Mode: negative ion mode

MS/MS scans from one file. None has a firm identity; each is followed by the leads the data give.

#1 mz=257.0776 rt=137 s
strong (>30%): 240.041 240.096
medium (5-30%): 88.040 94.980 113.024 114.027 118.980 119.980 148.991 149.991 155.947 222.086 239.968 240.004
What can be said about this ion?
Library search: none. No confident formula. Small ions: 113.024 C5H5O3-, 88.040 C3H6NO2-.

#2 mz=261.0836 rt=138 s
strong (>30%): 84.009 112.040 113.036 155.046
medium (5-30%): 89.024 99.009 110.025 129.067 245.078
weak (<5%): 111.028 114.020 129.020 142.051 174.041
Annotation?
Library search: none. Ranked ion formulas (unconfirmed): C8H13N4O6- 0.65. Top candidate: [M-H]- of C8H14N4O6. If C8H13N4O6-: fragment formulas: 155.046 C6H7N2O3-, 129.067 C5H9N2O2-, 114.020 C4H4NO3-, 113.036 C4H5N2O2-, 112.040 C5H6NO2-, 110.025 C5H4NO2-, 99.009 C4H3O3-, 89.024 C3H5O3-, 84.009 C3H2NO2-.

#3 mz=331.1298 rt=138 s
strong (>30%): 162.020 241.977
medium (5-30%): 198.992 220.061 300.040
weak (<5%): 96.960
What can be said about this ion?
Tentative composition C17H19N2O5-. Much of the strong signal is not assigned to this ion.

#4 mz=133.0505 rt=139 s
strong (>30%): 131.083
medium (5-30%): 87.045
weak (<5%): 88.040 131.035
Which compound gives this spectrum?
The ion is C5H9O4-. Much of the strong signal is not assigned to this ion.

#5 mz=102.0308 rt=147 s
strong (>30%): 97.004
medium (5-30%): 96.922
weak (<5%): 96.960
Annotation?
Tentative composition C2H4N3O2-. Much of the strong signal is not assigned to this ion.

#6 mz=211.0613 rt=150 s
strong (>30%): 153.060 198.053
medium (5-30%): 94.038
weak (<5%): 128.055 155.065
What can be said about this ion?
Ion C10H11O5-, likely [M-H]- of C10H12O5; structure open. Much of the strong signal is not assigned to this ion.

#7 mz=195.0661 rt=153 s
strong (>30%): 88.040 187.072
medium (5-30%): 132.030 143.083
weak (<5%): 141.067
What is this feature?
Tentative composition C10H11O4-. This scan alone may not settle the call. Much of the strong signal is not assigned to this ion.

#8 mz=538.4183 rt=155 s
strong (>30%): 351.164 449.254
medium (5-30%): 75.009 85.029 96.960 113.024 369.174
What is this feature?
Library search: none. No confident formula. Small ions: 113.024 C5H5O3-, 85.029 C4H5O2-, 75.009 C2H3O3-.
